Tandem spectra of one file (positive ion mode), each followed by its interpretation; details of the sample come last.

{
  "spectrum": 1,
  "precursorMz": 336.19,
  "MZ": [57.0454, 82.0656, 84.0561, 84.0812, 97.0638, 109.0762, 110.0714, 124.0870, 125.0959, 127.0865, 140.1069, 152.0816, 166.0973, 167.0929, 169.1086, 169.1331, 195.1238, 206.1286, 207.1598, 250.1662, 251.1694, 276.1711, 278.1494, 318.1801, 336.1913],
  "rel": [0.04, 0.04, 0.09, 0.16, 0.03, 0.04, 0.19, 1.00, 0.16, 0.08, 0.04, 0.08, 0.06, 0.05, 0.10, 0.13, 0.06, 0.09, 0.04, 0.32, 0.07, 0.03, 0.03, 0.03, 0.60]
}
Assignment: By mass alone: 169.1086 C7H13N4O+, 166.0973 C8H12N3O+, 152.0816 C7H10N3O+, 127.0865 C6H11N2O+, 125.0959 C8H13O+, 124.0870 C6H10N3+, 110.0714 C5H8N3+, 84.0812 C5H10N+, 84.0561 C3H6N3+. Formula: undetermined. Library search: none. Retention time: 1.8 min.

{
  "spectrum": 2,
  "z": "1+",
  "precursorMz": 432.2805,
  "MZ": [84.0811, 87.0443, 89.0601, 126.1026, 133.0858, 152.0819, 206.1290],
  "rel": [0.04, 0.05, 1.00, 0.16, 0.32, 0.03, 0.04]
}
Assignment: By mass alone: 133.0858 C6H13O3+, 89.0601 C4H9O2+, 87.0443 C4H7O2+. Formula: undetermined. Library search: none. Retention time: 1.7 min.

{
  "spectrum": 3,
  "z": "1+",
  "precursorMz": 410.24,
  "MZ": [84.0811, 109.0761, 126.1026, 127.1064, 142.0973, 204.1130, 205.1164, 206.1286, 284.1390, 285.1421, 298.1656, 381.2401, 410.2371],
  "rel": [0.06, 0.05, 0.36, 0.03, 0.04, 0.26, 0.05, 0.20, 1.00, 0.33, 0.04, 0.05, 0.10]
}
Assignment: By mass alone: 84.0811 C5H10N+. Formula: undetermined. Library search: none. Retention time: 1.7 min.

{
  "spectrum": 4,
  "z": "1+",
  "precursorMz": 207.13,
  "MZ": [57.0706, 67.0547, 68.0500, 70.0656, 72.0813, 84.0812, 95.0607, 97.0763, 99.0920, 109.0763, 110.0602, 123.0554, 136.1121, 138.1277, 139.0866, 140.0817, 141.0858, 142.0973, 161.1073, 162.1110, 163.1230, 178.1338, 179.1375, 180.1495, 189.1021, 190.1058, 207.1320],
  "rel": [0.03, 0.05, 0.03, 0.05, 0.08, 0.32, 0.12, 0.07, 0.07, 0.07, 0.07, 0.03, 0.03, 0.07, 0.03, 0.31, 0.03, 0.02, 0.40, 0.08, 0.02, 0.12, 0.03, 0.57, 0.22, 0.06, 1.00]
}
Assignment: Formula: undetermined. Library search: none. Retention time: 1.7 min.

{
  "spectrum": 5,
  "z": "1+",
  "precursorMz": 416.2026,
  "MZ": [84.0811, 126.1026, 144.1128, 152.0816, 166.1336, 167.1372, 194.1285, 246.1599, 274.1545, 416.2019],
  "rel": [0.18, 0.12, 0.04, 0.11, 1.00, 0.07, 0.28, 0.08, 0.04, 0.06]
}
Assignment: By mass alone: 166.1336 C9H16N3+, 152.0816 C7H10N3O+, 84.0811 C5H10N+. Formula: undetermined. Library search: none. Retention time: 1.8 min.

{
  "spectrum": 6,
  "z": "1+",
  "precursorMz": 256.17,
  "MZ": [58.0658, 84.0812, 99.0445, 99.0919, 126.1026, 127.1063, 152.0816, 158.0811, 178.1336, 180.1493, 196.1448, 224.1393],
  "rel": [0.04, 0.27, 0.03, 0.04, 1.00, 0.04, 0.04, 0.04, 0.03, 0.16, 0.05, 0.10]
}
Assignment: By mass alone: 84.0812 C5H10N+. Formula: undetermined. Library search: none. Retention time: 1.8 min.

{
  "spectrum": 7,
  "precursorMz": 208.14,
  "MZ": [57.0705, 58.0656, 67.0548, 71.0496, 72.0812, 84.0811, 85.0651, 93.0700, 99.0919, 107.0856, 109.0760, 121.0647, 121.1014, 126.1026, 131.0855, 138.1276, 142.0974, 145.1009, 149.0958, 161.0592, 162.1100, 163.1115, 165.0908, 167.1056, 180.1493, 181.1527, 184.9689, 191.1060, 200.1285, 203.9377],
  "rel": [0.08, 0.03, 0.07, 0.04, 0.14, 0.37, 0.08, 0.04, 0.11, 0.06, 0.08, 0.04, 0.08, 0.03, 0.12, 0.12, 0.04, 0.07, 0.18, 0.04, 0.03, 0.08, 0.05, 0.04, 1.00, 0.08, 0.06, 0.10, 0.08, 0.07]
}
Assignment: By mass alone: 138.1276 C9H16N+. Formula: undetermined. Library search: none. Retention time: 1.8 min.

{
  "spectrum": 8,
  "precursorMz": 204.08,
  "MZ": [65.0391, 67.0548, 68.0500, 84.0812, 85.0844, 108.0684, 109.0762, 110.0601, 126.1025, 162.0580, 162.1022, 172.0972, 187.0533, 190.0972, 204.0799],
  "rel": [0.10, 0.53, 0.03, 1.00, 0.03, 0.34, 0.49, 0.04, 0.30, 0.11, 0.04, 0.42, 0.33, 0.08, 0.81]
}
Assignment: By mass alone: 109.0762 C6H9N2+, 84.0812 C5H10N+, 67.0548 C5H7+, 65.0391 C5H5+. Formula: undetermined. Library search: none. Retention time: 1.7 min.

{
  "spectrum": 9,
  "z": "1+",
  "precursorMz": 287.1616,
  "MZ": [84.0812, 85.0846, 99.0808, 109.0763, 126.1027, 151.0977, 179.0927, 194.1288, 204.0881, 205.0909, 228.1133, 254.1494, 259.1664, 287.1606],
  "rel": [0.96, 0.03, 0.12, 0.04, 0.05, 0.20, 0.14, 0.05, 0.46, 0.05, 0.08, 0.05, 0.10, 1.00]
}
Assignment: By mass alone: 151.0977 C7H11N4+, 99.0808 C6H11O+, 84.0812 C5H10N+. Formula: undetermined. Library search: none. Retention time: 1.7 min.

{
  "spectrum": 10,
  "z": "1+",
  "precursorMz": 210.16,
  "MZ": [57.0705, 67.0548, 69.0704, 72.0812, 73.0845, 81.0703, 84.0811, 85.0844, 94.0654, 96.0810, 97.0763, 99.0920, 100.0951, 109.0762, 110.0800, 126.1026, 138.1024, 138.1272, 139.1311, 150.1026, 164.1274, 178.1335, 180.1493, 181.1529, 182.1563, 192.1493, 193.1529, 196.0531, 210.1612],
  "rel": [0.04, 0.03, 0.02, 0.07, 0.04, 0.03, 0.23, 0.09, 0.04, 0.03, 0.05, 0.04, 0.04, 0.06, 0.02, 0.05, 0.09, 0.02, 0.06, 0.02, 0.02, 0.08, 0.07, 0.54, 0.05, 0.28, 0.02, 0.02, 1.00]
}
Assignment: By mass alone: 138.1024 C7H12N3+, 109.0762 C6H9N2+, 99.0920 C5H11N2+, 97.0763 C5H9N2+, 96.0810 C6H10N+, 94.0654 C6H8N+, 84.0811 C5H10N+, 72.0812 C4H10N+, 57.0705 C4H9+. Formula: undetermined. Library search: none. Retention time: 1.8 min.

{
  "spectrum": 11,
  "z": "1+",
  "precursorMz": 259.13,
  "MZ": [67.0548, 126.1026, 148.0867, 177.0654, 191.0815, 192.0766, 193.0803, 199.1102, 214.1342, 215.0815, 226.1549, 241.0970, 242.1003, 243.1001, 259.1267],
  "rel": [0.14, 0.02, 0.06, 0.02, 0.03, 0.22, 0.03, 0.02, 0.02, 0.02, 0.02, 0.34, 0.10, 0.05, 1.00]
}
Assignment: By mass alone: 148.0867 C8H10N3+, 67.0548 C5H7+. Formula: undetermined. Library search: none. Retention time: 1.7 min.

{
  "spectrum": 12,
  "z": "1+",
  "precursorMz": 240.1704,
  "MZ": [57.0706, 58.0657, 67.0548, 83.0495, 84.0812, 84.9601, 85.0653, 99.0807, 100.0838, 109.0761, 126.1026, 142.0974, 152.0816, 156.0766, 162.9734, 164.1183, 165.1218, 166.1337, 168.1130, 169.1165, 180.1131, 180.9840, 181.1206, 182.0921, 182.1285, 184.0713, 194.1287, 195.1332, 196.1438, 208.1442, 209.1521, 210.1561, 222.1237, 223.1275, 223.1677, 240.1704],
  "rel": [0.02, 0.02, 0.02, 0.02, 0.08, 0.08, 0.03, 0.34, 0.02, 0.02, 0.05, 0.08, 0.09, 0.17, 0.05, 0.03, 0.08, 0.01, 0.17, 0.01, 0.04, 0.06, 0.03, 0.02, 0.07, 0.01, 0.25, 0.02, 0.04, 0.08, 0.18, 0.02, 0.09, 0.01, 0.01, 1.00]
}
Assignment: By mass alone: 168.1130 C8H14N3O+, 164.1183 C9H14N3+, 156.0766 C6H10N3O2+, 152.0816 C7H10N3O+, 142.0974 C6H12N3O+, 109.0761 C6H9N2+, 99.0807 C6H11O+, 85.0653 C5H9O+, 84.0812 C5H10N+, 67.0548 C5H7+. Formula: undetermined. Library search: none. Retention time: 1.8 min.

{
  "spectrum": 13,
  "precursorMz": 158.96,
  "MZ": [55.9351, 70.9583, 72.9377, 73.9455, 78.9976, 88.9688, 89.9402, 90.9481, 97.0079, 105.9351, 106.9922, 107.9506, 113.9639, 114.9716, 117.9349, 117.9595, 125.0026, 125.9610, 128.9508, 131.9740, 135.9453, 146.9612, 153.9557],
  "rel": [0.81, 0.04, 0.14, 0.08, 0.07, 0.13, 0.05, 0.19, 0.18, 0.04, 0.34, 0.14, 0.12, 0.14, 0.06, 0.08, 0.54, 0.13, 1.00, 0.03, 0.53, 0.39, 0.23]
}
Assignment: Reads as inorganic or metal-containing ion. Confidence 0.80. Retention time: 1.8 min.

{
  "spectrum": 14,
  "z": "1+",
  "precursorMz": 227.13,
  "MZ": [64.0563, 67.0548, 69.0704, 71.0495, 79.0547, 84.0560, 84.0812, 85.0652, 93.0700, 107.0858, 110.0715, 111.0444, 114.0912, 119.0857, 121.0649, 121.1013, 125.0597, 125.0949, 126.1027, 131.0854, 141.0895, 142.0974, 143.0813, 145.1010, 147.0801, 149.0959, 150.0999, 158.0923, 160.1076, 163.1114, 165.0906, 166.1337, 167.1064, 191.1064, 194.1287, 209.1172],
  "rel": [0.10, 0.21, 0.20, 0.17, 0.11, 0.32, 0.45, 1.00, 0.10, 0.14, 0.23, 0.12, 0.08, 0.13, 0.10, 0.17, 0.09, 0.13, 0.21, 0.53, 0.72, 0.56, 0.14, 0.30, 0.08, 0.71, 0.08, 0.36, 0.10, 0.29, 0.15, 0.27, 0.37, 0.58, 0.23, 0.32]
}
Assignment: By mass alone: 121.1013 C9H13+, 119.0857 C9H11+, 111.0444 C6H7O2+, 107.0858 C8H11+, 93.0700 C7H9+, 85.0652 C5H9O+, 84.0812 C5H10N+, 79.0547 C6H7+, 71.0495 C4H7O+, 69.0704 C5H9+, 67.0548 C5H7+. Formula: undetermined. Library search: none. Retention time: 1.8 min.

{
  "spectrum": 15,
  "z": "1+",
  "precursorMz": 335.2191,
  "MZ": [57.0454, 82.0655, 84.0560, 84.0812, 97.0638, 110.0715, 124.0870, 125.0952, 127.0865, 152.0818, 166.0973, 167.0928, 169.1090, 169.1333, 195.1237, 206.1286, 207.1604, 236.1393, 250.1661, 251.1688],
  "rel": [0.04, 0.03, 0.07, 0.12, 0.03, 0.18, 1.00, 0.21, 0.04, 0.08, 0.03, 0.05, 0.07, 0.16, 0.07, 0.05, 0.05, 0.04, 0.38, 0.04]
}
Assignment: By mass alone: 167.0928 C7H11N4O+, 152.0818 C7H10N3O+, 124.0870 C6H10N3+, 110.0715 C5H8N3+, 84.0812 C5H10N+, 84.0560 C3H6N3+. Formula: undetermined. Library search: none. Retention time: 1.8 min.

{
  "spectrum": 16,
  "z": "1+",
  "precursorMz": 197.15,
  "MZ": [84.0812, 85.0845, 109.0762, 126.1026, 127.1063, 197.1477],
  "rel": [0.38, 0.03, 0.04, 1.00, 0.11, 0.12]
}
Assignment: Formula: undetermined. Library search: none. Retention time: 1.7 min.

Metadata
Organism: Euphorbiaceae
MS platform: Q-Exactive Plus
Preparation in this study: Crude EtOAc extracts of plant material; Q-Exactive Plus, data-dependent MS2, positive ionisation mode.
Setting: New Caledonia
Method: Q-Exactive Plus, ddMS2, positive mode
Extract: ethyl acetate
Material: plant crude extract
Project: New Caledonian Euphorbiaceae part1
Keywords: euphorbiaceae, new-caledonia
